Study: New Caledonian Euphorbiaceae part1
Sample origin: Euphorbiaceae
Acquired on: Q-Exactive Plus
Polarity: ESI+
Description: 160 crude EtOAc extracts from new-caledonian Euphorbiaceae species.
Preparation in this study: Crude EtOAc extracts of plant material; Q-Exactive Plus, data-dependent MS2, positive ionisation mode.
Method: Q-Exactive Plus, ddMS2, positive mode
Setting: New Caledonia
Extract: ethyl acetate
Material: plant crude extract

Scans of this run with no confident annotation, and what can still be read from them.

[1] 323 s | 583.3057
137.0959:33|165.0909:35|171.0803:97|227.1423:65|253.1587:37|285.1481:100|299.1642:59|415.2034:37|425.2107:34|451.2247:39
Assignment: Not annotated.

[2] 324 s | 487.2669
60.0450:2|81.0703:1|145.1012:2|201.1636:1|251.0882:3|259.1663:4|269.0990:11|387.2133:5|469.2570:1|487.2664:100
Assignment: Fragments with one fitting formula: 145.1012 C11H13+, 81.0703 C6H9+, 60.0450 C2H6NO+.

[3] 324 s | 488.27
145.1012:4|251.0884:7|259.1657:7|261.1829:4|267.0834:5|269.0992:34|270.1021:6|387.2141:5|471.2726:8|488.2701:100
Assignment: Tentative composition C26H40NaO7+. The selected precursor is its M+1 isotope peak. (p = 0.52)

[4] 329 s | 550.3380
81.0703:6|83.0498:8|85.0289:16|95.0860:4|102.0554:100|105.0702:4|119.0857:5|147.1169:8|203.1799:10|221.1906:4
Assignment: Fragments with one fitting formula: 147.1169 C11H15+, 102.0554 C4H8NO2+, 85.0289 C4H5O2+, 83.0498 C5H7O+, 81.0703 C6H9+.

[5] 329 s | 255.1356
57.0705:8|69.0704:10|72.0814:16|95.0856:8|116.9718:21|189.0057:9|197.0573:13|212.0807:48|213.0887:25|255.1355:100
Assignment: Fragments with one fitting formula: 95.0856 C7H11+, 72.0814 C4H10N+, 69.0704 C5H9+, 57.0705 C4H9+.

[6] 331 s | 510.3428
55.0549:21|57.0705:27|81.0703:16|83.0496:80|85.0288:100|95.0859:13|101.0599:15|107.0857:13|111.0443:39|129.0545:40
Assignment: Fragments with one fitting formula: 111.0443 C6H7O2+, 85.0288 C4H5O2+, 83.0496 C5H7O+, 57.0705 C4H9+, 55.0549 C4H7+.

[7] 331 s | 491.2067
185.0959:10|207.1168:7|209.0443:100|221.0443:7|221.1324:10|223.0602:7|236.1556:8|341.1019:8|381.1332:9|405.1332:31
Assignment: No annotation.

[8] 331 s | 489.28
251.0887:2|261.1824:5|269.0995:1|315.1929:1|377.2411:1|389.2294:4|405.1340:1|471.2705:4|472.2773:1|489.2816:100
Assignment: Unassigned.

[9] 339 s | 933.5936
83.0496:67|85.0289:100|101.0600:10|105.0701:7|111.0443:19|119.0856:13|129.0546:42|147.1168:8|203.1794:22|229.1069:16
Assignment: Fragments with one fitting formula: 129.0546 C6H9O3+, 119.0856 C9H11+, 111.0443 C6H7O2+, 85.0289 C4H5O2+, 83.0496 C5H7O+.

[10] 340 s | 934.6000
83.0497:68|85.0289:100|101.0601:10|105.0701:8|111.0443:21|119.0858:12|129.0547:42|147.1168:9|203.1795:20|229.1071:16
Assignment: Fragments with one fitting formula: 129.0547 C6H9O3+, 119.0858 C9H11+, 111.0443 C6H7O2+, 85.0289 C4H5O2+, 83.0497 C5H7O+.

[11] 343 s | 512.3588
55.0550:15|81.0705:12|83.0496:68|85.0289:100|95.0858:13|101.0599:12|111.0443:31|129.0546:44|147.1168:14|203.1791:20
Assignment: Fragments with one fitting formula: 129.0546 C6H9O3+, 111.0443 C6H7O2+, 85.0289 C4H5O2+, 83.0496 C5H7O+, 55.0550 C4H7+.

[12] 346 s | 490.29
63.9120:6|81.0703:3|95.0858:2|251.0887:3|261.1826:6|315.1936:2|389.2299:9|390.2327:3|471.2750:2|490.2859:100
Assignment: Fragments with one fitting formula: 95.0858 C7H11+, 81.0703 C6H9+.

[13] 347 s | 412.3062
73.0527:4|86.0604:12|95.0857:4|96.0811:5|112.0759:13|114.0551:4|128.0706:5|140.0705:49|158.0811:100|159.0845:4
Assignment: Fragments with one fitting formula: 112.0759 C6H10NO+, 86.0604 C4H8NO+.

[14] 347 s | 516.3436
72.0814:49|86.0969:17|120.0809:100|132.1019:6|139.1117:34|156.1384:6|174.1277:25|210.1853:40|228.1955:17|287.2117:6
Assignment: Fragments with one fitting formula: 174.1277 C12H16N+, 132.1019 C6H14NO2+, 120.0809 C8H10N+, 86.0969 C5H12N+, 72.0814 C4H10N+.

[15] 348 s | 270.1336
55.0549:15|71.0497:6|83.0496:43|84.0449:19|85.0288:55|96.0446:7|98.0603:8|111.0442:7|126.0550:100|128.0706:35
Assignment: Fragments with one fitting formula: 128.0706 C6H10NO2+, 126.0550 C6H8NO2+, 85.0288 C4H5O2+, 84.0449 C4H6NO+, 83.0496 C5H7O+.

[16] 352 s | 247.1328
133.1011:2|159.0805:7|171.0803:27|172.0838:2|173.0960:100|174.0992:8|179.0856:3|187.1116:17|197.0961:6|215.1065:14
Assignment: Not annotated.

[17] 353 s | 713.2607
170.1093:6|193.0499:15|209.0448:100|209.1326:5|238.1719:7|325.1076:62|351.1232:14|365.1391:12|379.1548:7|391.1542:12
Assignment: Unassigned.

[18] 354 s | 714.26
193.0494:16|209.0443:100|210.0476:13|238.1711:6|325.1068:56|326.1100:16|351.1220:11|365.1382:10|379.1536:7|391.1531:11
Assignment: No annotation.

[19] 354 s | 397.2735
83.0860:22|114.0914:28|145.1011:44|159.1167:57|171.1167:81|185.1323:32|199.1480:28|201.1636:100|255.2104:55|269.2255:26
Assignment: Fragments with one fitting formula: 171.1167 C13H15+, 159.1167 C12H15+, 145.1011 C11H13+, 114.0914 C6H12NO+, 83.0860 C6H11+.

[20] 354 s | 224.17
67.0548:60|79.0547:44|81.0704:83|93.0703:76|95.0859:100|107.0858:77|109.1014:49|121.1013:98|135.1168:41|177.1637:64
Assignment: Not annotated.

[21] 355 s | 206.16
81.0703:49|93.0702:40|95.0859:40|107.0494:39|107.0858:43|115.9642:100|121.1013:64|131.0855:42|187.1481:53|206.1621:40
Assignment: Unassigned.

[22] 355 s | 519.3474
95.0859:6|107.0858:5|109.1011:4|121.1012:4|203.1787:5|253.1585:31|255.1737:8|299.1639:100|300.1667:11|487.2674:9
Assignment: Fragments with one fitting formula: 95.0859 C7H11+.

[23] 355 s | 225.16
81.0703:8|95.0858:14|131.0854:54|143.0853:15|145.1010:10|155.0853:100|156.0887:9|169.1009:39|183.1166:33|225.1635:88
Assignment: Fragments with one fitting formula: 145.1010 C11H13+, 131.0854 C10H11+, 95.0858 C7H11+, 81.0703 C6H9+.

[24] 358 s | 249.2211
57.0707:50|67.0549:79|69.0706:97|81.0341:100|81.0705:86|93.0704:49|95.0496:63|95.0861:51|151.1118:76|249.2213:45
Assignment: Fragments with one fitting formula: 151.1118 C10H15O+, 81.0705 C6H9+, 81.0341 C5H5O+, 69.0706 C5H9+, 67.0549 C5H7+.

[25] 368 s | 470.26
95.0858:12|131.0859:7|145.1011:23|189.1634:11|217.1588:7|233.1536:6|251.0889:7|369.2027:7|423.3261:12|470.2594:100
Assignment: Fragments with one fitting formula: 145.1011 C11H13+, 131.0859 C10H11+, 95.0858 C7H11+.

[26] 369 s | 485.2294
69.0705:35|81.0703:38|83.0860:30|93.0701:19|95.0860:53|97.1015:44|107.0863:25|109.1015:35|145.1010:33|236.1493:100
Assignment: Fragments with one fitting formula: 109.1015 C8H13+, 97.1015 C7H13+, 95.0860 C7H11+, 81.0703 C6H9+, 69.0705 C5H9+.

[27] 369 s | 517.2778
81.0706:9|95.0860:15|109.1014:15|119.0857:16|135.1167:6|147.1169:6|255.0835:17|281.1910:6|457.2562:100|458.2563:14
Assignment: Fragments with one fitting formula: 147.1169 C11H15+, 119.0857 C9H11+, 109.1014 C8H13+, 95.0860 C7H11+, 81.0706 C6H9+.

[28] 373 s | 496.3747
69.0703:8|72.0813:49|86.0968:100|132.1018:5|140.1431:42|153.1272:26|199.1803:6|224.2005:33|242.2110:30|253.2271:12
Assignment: Fragments with one fitting formula: 140.1431 C9H18N+, 86.0968 C5H12N+, 72.0813 C4H10N+, 69.0703 C5H9+.

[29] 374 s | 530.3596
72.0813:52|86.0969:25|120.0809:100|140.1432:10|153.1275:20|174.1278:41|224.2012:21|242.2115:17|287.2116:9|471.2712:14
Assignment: Fragments with one fitting formula: 174.1278 C12H16N+, 153.1275 C10H17O+, 120.0809 C8H10N+, 86.0969 C5H12N+, 72.0813 C4H10N+.

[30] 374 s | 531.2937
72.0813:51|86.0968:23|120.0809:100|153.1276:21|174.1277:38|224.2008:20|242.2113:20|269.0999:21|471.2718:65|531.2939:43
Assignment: Fragments with one fitting formula: 174.1277 C12H16N+, 153.1276 C10H17O+, 120.0809 C8H10N+, 86.0968 C5H12N+, 72.0813 C4H10N+.

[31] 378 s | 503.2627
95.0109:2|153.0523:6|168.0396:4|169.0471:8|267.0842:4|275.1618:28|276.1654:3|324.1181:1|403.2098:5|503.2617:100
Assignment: Not annotated.

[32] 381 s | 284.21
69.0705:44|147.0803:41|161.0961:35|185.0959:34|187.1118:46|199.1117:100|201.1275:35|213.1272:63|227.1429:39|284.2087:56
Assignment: Fragments with one fitting formula: 69.0705 C5H9+.

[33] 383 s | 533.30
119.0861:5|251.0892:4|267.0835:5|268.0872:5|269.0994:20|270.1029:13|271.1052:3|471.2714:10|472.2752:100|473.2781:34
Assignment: Tentative composition C28H44NaO8+. The selected precursor is its M+2 isotope peak.

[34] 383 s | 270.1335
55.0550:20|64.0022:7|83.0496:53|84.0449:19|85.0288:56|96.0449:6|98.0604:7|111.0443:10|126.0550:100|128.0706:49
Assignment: Fragments with one fitting formula: 128.0706 C6H10NO2+, 126.0550 C6H8NO2+, 85.0288 C4H5O2+, 83.0496 C5H7O+, 55.0550 C4H7+.
